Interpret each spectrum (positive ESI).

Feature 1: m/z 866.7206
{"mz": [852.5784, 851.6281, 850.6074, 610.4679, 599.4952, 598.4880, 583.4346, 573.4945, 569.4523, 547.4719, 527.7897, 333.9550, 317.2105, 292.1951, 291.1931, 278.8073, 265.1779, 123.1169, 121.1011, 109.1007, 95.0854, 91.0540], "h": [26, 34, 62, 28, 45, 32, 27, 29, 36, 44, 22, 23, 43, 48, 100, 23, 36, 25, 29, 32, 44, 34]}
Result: Ion formula C55H96NO6+; adduct and structure open. tR 26.0 min.

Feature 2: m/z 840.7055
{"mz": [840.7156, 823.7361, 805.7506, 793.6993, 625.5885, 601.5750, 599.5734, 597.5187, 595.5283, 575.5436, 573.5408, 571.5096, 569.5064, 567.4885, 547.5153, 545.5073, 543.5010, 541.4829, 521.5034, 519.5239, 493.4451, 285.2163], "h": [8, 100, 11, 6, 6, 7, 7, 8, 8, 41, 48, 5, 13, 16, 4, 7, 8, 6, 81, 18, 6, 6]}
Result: Tentative composition C53H94NO6+. A better scan would help confirm this. tR 26.0 min.

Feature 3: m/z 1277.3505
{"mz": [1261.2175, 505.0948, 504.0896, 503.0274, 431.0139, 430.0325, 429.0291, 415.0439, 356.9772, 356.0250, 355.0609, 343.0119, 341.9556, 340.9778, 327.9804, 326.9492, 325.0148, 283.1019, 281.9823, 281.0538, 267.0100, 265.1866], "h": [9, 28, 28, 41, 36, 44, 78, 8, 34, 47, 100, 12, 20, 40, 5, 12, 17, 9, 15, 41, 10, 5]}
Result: Likely siloxane background ion. A better scan would help confirm this. tR 26.0 min.

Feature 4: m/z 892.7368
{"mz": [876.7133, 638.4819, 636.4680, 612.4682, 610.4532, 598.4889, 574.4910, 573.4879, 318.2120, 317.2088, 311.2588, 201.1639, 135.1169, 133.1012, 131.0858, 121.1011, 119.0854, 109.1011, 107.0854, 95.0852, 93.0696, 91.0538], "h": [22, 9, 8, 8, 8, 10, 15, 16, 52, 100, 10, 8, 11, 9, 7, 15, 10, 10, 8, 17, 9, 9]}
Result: Tentative composition C57H98NO6+. A better scan would help confirm this. tR 26.1 min.

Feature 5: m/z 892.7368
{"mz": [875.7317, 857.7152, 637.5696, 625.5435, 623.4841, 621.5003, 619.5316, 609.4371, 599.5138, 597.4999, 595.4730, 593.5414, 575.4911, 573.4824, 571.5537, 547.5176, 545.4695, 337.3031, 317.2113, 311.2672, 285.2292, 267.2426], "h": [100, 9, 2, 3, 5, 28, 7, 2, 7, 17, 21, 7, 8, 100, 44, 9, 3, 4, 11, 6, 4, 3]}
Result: Tentative composition C57H98NO6+. A better scan would help confirm this. tR 26.1 min.

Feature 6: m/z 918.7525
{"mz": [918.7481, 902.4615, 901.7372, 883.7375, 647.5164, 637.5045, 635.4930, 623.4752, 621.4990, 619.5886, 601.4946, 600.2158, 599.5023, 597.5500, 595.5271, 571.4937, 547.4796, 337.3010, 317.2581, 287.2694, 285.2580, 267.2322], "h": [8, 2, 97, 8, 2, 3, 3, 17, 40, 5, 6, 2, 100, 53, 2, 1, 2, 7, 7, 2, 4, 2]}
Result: Ion formula C59H100NO6+; adduct and structure open. A better scan would help confirm this. tR 26.1 min.
Peak assignments: 285.2580 C21H33+ | 597.5500 C40H71NO2+• | 599.5023 C39H67O4+ | 621.4990 C37H67NO6+• | 918.7481 precursor

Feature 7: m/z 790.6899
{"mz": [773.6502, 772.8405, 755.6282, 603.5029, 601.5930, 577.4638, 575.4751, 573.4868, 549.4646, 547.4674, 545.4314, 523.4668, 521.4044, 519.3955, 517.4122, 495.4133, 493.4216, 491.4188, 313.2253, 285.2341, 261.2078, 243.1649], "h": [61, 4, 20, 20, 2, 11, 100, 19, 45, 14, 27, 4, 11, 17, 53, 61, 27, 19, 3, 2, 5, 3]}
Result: Tentative composition C49H92NO6+. Some main peaks are unassigned, so the spectrum may be mixed. tR 26.1 min.

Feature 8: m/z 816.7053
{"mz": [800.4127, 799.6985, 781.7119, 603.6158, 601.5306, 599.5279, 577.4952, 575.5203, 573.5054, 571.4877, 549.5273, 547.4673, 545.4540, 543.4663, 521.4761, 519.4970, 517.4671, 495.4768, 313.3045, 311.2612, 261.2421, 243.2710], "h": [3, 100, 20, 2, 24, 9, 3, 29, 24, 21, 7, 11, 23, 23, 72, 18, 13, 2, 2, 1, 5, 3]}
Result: Ion formula C51H94NO6+; adduct and structure open. tR 26.2 min.

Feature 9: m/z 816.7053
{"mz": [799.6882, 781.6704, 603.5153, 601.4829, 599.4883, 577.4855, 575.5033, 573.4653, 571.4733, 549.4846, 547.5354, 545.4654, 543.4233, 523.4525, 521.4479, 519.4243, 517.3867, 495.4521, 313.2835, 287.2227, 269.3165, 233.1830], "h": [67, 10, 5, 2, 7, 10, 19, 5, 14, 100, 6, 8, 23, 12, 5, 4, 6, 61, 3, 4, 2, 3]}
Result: Ion formula C51H94NO6+; adduct and structure open. tR 26.4 min.

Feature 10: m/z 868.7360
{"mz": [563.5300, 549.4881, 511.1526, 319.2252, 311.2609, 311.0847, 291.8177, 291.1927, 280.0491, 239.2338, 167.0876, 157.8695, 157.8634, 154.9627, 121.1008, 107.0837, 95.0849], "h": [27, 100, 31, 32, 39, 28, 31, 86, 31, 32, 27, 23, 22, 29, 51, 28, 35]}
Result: Ion formula C55H98NO6+; adduct and structure open. tR 26.5 min.

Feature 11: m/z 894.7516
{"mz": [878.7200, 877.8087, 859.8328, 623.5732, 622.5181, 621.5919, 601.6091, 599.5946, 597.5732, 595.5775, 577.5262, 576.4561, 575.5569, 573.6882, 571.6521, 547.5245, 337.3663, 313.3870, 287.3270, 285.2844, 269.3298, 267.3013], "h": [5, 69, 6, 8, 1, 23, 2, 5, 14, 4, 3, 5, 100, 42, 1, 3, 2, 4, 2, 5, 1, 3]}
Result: Tentative composition C57H100NO6+. tR 26.6 min.

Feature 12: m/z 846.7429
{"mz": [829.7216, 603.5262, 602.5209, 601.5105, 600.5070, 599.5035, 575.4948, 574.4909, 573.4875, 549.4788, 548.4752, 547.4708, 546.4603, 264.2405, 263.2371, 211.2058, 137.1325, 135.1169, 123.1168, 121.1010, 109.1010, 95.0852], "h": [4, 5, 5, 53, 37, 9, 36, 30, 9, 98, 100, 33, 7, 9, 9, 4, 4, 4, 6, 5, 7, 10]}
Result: Ion formula C53H98NO6+; adduct and structure open. The selected precursor is its M+2 isotope peak. tR 26.6 min.

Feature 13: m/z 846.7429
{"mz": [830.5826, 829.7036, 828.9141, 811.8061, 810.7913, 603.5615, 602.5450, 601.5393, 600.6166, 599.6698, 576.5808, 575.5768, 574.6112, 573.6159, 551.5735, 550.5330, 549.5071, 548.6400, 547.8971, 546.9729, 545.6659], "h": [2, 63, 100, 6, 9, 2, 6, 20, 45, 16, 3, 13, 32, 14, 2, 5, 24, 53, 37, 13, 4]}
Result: Tentative composition C53H98NO6+. The selected precursor is its M+2 isotope peak. tR 26.6 min.

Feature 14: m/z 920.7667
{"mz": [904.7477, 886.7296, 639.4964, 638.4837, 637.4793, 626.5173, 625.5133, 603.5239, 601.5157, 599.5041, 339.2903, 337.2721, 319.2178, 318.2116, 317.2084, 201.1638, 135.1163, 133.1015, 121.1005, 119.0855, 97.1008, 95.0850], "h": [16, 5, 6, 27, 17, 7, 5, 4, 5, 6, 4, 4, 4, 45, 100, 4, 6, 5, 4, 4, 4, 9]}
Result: Ion formula C59H102NO6+; adduct and structure open. tR 26.6 min.

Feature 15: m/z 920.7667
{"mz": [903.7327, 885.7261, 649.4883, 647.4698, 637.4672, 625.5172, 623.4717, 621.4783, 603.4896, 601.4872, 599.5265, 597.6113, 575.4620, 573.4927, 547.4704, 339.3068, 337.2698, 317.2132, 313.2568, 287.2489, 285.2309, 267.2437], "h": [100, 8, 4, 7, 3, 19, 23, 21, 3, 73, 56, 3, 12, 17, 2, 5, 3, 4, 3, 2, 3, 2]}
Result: Tentative composition C59H102NO6+. Likely class: Glycerolipids. tR 26.7 min.
Peak assignments: 573.4927 C40H63NO+• | 599.5265 C36H71O6+ | 601.4872 C41H63NO2+• | 621.4783 C40H63NO4+• | 625.5172 C41H69O4+

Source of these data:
Sample origin: Homo sapiens
Extract: modified Folch chloroform/methanol
Material: plasma
Method: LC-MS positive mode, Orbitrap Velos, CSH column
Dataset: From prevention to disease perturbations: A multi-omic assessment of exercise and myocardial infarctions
